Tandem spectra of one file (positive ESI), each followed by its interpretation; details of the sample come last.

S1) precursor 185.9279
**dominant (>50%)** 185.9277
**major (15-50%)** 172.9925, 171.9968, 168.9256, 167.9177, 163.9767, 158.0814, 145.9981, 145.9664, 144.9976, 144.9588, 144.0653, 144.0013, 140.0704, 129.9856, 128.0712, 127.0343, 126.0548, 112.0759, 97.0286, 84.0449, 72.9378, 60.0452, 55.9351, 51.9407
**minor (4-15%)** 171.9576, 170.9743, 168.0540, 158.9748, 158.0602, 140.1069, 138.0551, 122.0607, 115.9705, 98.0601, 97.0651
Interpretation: Precursor loses H2O to 167.9177. No confident formula. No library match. The spectrum may be mixed. It comes off at 4.2 min. Collision energy 40.

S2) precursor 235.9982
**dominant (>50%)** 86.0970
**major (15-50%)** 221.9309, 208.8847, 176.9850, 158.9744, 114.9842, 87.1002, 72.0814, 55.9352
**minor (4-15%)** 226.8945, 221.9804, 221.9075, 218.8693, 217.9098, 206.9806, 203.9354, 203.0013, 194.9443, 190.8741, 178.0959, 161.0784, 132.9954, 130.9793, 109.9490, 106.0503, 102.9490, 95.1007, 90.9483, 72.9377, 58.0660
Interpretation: Reads as inorganic or metal-containing ion. Estimated probability 0.65. The spectrum may be mixed. It comes off at 4.2 min. Collision energy 40.

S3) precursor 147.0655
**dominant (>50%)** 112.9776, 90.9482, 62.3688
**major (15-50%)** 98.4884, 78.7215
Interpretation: The ion is C6H11O4+. This scan alone may not settle the call. Some main peaks are unassigned, so the spectrum may be mixed. The spectrum may be mixed. It comes off at 4.2 min. Collision energy 40.

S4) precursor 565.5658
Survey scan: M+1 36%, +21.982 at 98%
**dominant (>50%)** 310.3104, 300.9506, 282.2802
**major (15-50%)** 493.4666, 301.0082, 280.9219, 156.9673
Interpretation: The ion is C36H73N2O2+. This scan alone may not settle the call. Some main peaks are unassigned, so the spectrum may be mixed. It comes off at 4.2 min. Collision energy 40.

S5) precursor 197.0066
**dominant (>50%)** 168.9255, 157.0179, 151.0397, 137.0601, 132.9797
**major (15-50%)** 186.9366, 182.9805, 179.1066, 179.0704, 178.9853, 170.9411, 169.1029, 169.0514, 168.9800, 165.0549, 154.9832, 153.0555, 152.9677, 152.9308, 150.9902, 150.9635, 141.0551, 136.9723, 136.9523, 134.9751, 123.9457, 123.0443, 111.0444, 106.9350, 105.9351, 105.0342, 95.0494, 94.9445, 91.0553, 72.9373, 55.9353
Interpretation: No confident formula. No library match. The spectrum may be mixed. It comes off at 4.3 min. Collision energy 40.

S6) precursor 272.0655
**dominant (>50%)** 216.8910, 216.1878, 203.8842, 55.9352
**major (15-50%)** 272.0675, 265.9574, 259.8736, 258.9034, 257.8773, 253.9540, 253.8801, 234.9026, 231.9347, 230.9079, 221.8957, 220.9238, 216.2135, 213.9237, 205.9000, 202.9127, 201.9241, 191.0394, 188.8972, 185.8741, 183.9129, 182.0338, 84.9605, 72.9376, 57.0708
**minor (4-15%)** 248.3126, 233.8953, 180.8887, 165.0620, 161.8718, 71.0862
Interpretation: Low-mass fragments fit 71.0862 C5H11+, 57.0708 C4H9+. No confident formula. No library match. The spectrum may be mixed. It comes off at 4.3 min. Collision energy 40.

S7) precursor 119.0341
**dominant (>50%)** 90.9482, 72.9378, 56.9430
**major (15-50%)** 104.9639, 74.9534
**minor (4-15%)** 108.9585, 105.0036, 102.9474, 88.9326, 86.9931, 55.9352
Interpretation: Reads as inorganic or metal-containing ion. Estimated probability 0.80. The spectrum may be mixed. It comes off at 4.4 min. Collision energy 40.

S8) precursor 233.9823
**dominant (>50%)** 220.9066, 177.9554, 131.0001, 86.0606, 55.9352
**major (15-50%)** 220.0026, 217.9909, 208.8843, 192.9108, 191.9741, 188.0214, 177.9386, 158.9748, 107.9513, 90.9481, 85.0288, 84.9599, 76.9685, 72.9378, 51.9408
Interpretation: Reads as inorganic or metal-containing ion. Estimated probability 0.65. The spectrum may be mixed. It comes off at 4.4 min. Collision energy 40.

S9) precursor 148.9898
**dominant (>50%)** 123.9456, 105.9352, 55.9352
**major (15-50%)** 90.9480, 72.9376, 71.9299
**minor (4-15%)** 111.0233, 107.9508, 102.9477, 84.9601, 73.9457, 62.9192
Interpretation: Reads as inorganic or metal-containing ion. Estimated probability 0.80. The spectrum may be mixed. It comes off at 4.4 min. Collision energy 40.

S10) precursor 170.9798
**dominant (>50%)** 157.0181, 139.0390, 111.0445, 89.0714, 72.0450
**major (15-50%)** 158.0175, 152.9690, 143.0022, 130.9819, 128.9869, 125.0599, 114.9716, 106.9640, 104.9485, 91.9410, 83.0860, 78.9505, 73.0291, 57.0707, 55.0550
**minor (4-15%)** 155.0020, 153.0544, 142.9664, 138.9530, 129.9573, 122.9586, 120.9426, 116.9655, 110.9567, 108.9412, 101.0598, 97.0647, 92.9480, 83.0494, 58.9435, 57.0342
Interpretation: Precursor loses CH2O2 + H2O to 106.9640. No confident formula. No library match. The spectrum may be mixed. It comes off at 4.4 min. Collision energy 40.

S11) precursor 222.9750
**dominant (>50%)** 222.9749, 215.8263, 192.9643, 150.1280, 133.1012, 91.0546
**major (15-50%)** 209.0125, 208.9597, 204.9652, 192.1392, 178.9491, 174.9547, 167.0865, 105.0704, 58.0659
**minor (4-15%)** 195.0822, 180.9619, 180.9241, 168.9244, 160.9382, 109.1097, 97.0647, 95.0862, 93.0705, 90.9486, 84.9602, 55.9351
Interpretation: Precursor loses CH2O to 192.9643. No confident formula. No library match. The spectrum may be mixed. It comes off at 4.4 min. Collision energy 40.

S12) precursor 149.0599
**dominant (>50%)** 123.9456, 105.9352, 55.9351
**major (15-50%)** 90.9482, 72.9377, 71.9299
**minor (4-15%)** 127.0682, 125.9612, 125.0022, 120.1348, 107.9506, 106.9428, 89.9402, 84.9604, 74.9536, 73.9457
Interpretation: Reads as inorganic or metal-containing ion. Estimated probability 0.80. The spectrum may be mixed. It comes off at 4.4 min. Collision energy 40.

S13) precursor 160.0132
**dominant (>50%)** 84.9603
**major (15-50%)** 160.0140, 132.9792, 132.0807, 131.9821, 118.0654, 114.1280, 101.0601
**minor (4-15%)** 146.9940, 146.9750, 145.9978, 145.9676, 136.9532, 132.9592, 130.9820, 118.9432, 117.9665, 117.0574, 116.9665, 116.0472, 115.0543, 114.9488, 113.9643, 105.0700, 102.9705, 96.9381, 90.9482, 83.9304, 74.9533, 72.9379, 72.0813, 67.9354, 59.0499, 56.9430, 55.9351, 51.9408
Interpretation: No confident formula. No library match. The spectrum may be mixed. It comes off at 4.4 min. Collision energy 40.

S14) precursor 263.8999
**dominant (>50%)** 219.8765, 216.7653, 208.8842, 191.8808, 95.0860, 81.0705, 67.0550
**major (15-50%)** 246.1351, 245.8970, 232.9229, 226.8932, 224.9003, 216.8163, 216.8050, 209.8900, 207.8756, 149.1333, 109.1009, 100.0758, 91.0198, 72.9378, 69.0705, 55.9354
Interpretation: Reads as inorganic or metal-containing ion. Estimated probability 0.65. The spectrum may be mixed. It comes off at 4.4 min. Collision energy 40.

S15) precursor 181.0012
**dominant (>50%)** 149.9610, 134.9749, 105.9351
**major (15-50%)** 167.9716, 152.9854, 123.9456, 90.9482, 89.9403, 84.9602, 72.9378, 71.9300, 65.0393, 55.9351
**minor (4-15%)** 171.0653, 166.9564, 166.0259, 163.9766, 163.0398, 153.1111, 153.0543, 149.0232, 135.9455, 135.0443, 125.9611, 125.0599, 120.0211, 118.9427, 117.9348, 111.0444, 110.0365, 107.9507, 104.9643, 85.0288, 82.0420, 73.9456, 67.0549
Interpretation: No confident formula. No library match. The spectrum may be mixed. It comes off at 4.5 min. Collision energy 40.

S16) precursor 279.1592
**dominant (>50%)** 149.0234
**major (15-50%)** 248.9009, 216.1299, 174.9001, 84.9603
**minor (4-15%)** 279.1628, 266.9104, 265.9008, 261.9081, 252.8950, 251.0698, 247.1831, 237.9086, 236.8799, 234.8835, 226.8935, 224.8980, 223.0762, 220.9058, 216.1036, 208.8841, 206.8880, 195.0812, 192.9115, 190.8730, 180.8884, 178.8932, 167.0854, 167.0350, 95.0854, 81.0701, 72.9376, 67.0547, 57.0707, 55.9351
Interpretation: The ion is C16H23O4+. The spectrum may be mixed. It comes off at 4.5 min. Collision energy 40.

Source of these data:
Source: Triticum aestivum
Instrument: Thermo Q Exactive HF-X Orbitrap
Strain: Zhengmai 7698
Method: positive polarity, C18
Material: grain
Extract: 80% methanol
Sample: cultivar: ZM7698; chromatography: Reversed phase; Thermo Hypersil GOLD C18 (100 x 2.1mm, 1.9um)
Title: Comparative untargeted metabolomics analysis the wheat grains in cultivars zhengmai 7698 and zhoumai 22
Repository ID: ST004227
